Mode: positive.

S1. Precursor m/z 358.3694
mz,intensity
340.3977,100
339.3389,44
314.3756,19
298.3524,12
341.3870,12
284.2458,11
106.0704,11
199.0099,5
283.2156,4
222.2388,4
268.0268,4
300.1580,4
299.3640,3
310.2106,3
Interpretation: Tentative composition C22H48NO2+. RT = 26.4 min

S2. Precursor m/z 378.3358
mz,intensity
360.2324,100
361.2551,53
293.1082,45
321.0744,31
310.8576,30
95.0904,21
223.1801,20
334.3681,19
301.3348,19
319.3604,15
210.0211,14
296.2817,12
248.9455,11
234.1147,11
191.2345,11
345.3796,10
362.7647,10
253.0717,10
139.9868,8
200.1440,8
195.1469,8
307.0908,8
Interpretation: Tentative composition C22H45NNaO2+. Another ion of the same compound would help confirm this. Some main peaks are unassigned, so the spectrum may be mixed. RT = 26.4 min

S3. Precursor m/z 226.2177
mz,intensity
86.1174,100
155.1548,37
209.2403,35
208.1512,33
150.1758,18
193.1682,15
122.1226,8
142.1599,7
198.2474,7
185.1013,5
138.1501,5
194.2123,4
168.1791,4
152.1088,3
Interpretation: Tentative composition C14H28NO+. This scan alone may not settle the call. Some main peaks are unassigned, so the spectrum may be mixed. RT = 26.4 min

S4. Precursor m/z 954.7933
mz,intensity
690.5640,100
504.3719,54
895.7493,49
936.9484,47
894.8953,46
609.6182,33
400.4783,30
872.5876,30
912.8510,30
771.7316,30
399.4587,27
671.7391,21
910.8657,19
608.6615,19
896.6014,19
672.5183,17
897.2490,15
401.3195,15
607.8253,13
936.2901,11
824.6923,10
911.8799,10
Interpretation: Tentative composition C56H109NO8P+. Another ion of the same compound would help confirm this. RT = 26.5 min

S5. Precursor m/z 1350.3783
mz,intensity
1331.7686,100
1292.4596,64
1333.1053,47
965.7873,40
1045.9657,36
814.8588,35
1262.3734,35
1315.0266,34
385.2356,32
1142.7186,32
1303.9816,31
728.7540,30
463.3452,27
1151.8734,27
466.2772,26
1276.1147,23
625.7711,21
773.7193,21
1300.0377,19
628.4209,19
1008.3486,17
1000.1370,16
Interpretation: Likely siloxane background ion. This scan alone may not settle the call. Estimated probability 0.93. RT = 26.7 min

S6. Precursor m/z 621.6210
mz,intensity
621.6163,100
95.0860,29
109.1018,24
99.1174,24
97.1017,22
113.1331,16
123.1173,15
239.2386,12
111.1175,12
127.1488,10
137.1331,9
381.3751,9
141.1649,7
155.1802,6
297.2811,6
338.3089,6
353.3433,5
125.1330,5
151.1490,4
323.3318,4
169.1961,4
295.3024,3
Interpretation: Ranked ion formulas (unconfirmed): C41H81O3+ 0.86. If right, neutral C41H80O3, [M+H]+. Assuming C41H81O3+: peaks explained: 381.3751 C25H49O2+, 353.3433 C23H45O2+, 323.3318 C22H43O+, 297.2811 C19H37O2+, 239.2386 C16H31O+, 169.1961 C12H25+, 155.1802 C11H23+, 151.1490 C11H19+, 141.1649 C10H21+, 137.1331 C10H17+, 127.1488 C9H19+, 125.1330 C9H17+, 123.1173 C9H15+, 113.1331 C8H17+, 111.1175 C8H15+, 109.1018 C8H13+, 99.1174 C7H15+, 97.1017 C7H13+, 95.0860 C7H11+. RT = 26.7 min

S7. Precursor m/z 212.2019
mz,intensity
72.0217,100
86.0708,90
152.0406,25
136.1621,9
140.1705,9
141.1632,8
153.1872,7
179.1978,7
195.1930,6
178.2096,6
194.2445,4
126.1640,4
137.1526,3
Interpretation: Tentative composition C13H26NO+. Some main peaks are unassigned, so the spectrum may be mixed. RT = 26.8 min

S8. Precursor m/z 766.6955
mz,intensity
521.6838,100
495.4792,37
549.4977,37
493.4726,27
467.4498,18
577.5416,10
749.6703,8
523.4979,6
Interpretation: Tentative composition C47H92NO6+. RT = 26.8 min

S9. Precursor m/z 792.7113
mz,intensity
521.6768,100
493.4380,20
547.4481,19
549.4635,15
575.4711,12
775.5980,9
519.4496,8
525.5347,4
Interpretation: Tentative composition C49H94NO6+. RT = 26.8 min

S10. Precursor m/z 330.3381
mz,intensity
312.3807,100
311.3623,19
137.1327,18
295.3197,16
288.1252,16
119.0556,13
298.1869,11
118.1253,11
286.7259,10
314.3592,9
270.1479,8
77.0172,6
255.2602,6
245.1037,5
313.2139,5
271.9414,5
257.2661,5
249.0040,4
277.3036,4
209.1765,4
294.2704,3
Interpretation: Tentative composition C20H44NO2+. Some main peaks are unassigned, so the spectrum may be mixed. RT = 26.9 min

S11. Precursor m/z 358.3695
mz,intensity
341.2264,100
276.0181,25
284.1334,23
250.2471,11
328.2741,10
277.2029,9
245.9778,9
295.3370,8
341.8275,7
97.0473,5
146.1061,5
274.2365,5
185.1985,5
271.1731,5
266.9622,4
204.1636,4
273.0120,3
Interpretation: Tentative composition C22H48NO2+. RT = 26.9 min

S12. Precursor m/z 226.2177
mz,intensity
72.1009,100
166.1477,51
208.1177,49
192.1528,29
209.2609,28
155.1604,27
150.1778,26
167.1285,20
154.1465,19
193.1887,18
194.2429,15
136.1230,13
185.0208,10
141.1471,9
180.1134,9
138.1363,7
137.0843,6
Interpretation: Tentative composition C14H28NO+. This scan alone may not settle the call. Some main peaks are unassigned, so the spectrum may be mixed. RT = 26.9 min

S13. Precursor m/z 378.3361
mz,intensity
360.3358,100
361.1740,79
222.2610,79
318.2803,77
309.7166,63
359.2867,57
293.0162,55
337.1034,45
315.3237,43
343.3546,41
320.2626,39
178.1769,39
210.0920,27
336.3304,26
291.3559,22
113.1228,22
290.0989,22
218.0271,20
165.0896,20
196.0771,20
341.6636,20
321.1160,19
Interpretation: The ion is C22H45NNaO2+. Another ion of the same compound would help confirm this. Some main peaks are unassigned, so the spectrum may be mixed. RT = 27.0 min

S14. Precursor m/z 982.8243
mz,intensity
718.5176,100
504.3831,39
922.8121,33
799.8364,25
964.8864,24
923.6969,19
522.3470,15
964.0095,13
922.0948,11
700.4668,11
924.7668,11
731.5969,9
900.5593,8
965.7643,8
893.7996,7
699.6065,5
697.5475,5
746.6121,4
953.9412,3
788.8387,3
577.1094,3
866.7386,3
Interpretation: The ion is C58H113NO8P+. Another ion of the same compound would help confirm this. RT = 27.2 min

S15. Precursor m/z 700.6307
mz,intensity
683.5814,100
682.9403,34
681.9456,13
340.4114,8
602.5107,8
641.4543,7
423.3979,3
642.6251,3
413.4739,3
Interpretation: Tentative composition C42H86NO4S+. This scan alone may not settle the call. RT = 27.2 min

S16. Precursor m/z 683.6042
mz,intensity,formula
143.0171,100,C6H7O2S+
115.0220,37,C5H7OS+
161.0279,10,C6H9O3S+
683.5952,3,
Interpretation: Tentative composition C42H83O4S+. Estimated probability 0.76. RT = 27.2 min

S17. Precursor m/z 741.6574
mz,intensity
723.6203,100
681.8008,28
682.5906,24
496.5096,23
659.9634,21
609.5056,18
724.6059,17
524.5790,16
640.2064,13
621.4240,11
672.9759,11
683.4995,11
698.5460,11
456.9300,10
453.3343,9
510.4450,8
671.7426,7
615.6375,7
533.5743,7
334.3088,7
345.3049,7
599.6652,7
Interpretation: Tentative composition C44H89N2O4S+. Another ion of the same compound would help confirm this. RT = 27.2 min

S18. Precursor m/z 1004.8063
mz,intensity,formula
146.9827,100,C2H5NaO4P+
821.7402,78,
1004.8193,43,C58H112NNaO8P+ precursor
799.7581,42,
945.7334,25,C55H103NaO8P+ (C3H9N lost)
467.2546,5,C23H41NaO6P+
461.4742,3,
Interpretation: Ion C58H112NNaO8P+, likely [M+Na]+ of C58H112NO8P; structure open. Class: Glycerophospholipids. Estimated probability 0.96. RT = 27.2 min

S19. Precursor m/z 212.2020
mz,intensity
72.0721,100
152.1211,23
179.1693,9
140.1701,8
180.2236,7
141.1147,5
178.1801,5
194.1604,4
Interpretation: Tentative composition C13H26NO+. Some main peaks are unassigned, so the spectrum may be mixed. RT = 27.3 min

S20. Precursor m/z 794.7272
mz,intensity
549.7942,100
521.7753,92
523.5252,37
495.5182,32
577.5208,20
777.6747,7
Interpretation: Tentative composition C49H96NO6+. Some main peaks are unassigned, so the spectrum may be mixed. RT = 27.3 min

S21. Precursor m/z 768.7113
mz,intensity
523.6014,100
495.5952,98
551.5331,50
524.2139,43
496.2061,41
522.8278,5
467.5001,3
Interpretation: Tentative composition C47H94NO6+. RT = 27.3 min

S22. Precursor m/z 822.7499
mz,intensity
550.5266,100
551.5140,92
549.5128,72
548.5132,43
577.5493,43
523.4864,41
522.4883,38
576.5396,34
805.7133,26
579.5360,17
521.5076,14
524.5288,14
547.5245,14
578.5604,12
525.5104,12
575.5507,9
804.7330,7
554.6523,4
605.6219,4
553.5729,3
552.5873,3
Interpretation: Tentative composition C51H98NO6+. The selected precursor is its M+2 isotope peak. RT = 27.4 min

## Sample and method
Source: Homo sapiens
Instrument: LTQ Orbitrap Velos
Time: 48 h
Strain: HEK293T
Treatment: viral protein M plasmid
Material: cells
Study: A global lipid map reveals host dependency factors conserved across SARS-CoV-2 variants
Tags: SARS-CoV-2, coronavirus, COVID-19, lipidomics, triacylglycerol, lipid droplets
